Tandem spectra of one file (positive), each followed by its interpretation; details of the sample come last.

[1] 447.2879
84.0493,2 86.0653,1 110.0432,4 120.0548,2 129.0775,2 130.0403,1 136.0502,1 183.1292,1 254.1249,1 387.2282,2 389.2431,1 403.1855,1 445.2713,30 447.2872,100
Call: Best ion formula, uncertain: C26H35N6O+. Retention 3.8 min.

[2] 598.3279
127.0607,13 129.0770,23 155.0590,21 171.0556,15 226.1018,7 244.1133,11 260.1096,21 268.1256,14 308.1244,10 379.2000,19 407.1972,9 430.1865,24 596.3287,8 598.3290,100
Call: Unknown. Retention 1.6 min.

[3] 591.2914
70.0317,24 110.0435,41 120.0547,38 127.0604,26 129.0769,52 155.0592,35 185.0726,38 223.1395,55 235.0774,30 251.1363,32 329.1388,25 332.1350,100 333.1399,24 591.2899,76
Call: No annotation. Retention 1.5 min.

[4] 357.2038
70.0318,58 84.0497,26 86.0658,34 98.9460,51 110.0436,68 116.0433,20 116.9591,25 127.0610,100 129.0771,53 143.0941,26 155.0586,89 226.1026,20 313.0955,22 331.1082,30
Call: No confident match or formula. Retention 1.5 min.

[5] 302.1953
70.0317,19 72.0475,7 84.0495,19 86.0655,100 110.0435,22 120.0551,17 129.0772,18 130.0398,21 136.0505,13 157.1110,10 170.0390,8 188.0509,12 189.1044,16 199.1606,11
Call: Fragments with one fitting formula: 120.0551 C6H6N3+. Retention 1.6 min.

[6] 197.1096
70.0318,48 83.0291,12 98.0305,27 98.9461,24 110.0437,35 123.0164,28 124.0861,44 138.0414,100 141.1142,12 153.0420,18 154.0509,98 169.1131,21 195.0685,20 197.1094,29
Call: Neutral losses: CO to 169.1131. Retention 1.9 min.

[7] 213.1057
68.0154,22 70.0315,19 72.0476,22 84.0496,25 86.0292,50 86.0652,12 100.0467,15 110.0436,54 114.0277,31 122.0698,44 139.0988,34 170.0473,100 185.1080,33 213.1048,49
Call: Unknown. Retention 0.8 min.

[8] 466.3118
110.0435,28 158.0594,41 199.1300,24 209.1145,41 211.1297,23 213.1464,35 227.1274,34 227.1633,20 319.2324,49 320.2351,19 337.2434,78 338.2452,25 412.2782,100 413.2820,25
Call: Neutral losses: 3 H2O to 412.2782. Retention 3.9 min.

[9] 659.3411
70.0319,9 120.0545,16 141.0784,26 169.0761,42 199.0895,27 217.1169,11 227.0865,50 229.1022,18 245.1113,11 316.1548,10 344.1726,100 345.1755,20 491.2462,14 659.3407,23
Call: Best ion formula, uncertain: C32H47N6O9+. The call may need more than this one scan. Confidence 0.70. Retention 3.0 min.
Fragment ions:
  169.0761 C11H9N2+
  245.1113 C8H15N5O4+•
  344.1726 C17H22N5O3+
  491.2462 C19H35N6O9+
  659.3407 precursor
Chance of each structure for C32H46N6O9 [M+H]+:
  CC(N)C(=O)N1CCCC1C(=O)NC(Cc1ccccc1)C(=O)N1CCCC1C(=O)NC(CCC(=O)O)C(=O)NC(C(=O)O)C(C)C (in silico) 15%
  something else 85%

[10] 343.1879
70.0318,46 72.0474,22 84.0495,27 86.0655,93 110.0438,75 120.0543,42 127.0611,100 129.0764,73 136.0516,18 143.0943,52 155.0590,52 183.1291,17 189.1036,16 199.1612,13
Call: No confident match or formula. Retention 1.3 min.

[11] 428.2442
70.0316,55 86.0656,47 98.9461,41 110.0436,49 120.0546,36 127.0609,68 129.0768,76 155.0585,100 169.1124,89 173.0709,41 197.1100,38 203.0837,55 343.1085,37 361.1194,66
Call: No confident match or formula. Retention 1.9 min.

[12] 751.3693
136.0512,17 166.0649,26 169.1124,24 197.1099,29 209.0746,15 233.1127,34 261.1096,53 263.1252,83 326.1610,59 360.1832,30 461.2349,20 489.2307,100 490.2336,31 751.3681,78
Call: Best ion formula, uncertain: C38H51N6O10+. The call may need more than this one scan. Confidence 0.64. Retention 3.0 min.
Fragment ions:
  136.0512 C6H6N3O+
  166.0649 C12H8N+
  233.1127 C9H17N2O5+
  261.1096 C11H13N6O2+
  263.1252 C11H15N6O2+
  461.2349 C18H33N6O8+
  489.2307 C19H33N6O9+
  751.3681 precursor
Chance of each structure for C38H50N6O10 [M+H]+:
  CC(C)C(NC(=O)C1CCCN1C(=O)C(N)Cc1ccc(O)cc1)C(=O)NC(CCC(=O)O)C(=O)N1CCCC1C(=O)NC(Cc1ccccc1)C(=O)O 42%
  something else 58%

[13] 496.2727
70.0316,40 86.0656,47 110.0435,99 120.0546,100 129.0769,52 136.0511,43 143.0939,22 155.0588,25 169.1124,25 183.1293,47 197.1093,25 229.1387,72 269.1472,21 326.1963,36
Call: No confident match or formula. Retention 2.9 min.

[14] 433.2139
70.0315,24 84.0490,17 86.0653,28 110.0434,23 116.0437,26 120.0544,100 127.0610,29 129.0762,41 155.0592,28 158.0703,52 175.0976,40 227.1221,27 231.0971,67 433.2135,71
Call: No annotation. Retention 1.9 min.

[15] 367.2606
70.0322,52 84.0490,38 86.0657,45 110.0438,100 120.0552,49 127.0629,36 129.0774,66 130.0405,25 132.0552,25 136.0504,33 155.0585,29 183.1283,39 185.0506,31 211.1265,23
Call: Fragments with one fitting formula: 132.0552 C7H6N3+, 120.0552 C6H6N3+. Retention 3.6 min.

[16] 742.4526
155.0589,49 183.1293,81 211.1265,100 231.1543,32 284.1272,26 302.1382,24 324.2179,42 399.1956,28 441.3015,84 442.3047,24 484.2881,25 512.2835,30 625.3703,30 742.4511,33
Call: Best ion formula, uncertain: C38H60N7O8+. The call may need more than this one scan. Confidence 0.52. Retention 3.5 min.
Fragment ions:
  284.1272 C17H18NO3+
  302.1382 C17H20NO4+
  399.1956 C27H27O3+
  512.2835 C22H38N7O7+
  742.4511 precursor
Chance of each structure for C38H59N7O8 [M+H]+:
  CCC(C)C(NC(=O)C(NC(=O)C1CCCN1C(=O)C(Cc1ccccc1)NC(=O)C1CCCN1C(=O)CN)C(C)CC)C(=O)NC(C(=O)O)C(C)C 11%
  CCC(C)C(NC(=O)C1CCCN1C(=O)C(Cc1ccccc1)NC(=O)C1CCCN1C(=O)CN)C(=O)NC(CC(C)C)C(=O)NC(C(=O)O)C(C)C 6%
  something else 83%

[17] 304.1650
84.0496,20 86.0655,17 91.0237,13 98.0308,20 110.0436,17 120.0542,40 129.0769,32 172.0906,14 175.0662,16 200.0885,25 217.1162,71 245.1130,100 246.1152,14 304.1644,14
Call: Reads as magnesium adduct ion (MgC14H29O3Cl+). Confidence 0.91. Retention 0.8 min.

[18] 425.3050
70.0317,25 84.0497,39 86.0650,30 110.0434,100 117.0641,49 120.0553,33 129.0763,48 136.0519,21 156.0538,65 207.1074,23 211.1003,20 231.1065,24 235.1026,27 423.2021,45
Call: Fragments with one fitting formula: 120.0553 C6H6N3+. Retention 3.8 min.

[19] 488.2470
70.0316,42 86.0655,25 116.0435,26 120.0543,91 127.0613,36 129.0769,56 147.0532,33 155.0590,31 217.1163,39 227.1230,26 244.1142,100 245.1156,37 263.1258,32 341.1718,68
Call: No confident match or formula. Retention 2.1 min.

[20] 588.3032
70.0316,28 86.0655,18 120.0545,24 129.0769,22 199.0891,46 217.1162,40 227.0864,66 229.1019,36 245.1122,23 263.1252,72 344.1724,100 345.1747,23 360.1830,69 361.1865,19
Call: Unknown. Retention 2.9 min.

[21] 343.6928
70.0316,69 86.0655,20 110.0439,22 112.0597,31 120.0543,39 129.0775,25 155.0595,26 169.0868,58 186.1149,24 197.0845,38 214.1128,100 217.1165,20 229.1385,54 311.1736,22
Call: Not annotated. Retention 3.0 min.

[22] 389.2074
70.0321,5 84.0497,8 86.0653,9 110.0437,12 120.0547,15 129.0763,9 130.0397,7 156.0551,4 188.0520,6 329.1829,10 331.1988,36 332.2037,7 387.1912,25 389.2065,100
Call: Fragments with one fitting formula: 156.0551 C9H6N3+, 130.0397 C7H4N3+. Retention 3.4 min.

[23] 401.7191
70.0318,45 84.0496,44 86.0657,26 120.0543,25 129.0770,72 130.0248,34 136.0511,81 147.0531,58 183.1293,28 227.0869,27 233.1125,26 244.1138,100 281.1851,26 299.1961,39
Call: Unassigned. Retention 2.3 min.

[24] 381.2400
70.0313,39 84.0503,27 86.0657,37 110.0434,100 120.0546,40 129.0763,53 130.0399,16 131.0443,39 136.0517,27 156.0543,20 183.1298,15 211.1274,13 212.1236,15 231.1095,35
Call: Fragments with one fitting formula: 130.0399 C7H4N3+. Ranked ion formulas (unconfirmed): C19H30N6NaO+ 0.13. Retention 3.6 min.

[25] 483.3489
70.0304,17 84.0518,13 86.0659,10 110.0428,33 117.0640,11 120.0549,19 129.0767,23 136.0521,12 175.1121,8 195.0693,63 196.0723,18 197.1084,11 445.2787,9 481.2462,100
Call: Best ion formula, uncertain: C31H47O4+. A better scan would help confirm this. Some main peaks are unassigned, so the spectrum may be mixed. Retention 4.0 min.

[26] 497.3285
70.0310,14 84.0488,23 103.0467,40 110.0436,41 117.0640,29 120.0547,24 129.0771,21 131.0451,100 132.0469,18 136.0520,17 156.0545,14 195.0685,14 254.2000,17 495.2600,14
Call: Best ion formula, uncertain: C31H45O5+. Another ion of the same compound would help confirm this. Some main peaks are unassigned, so the spectrum may be mixed. Retention 4.0 min.

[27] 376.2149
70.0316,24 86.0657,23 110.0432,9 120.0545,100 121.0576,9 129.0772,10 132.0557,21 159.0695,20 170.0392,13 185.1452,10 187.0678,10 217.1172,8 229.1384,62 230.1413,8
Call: Unassigned. Retention 3.0 min.

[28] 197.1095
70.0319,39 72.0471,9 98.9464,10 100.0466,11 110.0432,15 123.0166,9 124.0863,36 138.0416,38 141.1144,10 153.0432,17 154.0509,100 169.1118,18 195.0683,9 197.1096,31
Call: No annotation. Retention 1.4 min.

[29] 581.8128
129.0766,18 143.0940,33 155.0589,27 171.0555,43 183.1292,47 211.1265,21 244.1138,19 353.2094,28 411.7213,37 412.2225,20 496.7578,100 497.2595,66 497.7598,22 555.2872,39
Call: Unknown. Retention 2.6 min.

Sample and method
Organism: Paenibacillus
MS platform: impact HD
Study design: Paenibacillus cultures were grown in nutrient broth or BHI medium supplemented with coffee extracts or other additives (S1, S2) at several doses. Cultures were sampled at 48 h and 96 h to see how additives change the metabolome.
Sample metadata: material: bacterial culture extract; treatment: no additive; medium: Nutrient Broth; time: 48 h
Data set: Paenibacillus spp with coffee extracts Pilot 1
